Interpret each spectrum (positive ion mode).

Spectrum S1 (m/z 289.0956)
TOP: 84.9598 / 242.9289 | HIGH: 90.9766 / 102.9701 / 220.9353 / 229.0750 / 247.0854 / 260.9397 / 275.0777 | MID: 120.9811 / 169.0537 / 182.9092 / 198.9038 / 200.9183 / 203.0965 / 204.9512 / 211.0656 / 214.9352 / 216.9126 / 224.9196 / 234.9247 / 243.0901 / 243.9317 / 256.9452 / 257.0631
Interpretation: Neutral losses: C2H2O to 247.0854, C2H4O2 to 229.0750. RT = 9.4 min

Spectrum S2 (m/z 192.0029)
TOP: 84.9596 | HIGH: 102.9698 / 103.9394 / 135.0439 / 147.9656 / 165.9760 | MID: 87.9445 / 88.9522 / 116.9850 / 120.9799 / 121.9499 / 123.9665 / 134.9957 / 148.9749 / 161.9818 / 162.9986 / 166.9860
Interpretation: Reads as inorganic or metal-containing ion. Estimated probability 0.80. RT = 9.4 min

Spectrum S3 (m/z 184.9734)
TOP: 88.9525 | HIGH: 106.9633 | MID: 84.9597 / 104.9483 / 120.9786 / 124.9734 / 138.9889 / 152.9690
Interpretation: Reads as inorganic or metal-containing ion. Estimated probability 0.80. RT = 9.4 min

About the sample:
Organism or sample type: Mus musculus
Mass spectrometer: Q Exactive HF
Study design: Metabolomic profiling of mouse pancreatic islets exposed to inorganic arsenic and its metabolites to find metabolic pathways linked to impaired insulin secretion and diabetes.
Material: pancreatic islets
Dataset: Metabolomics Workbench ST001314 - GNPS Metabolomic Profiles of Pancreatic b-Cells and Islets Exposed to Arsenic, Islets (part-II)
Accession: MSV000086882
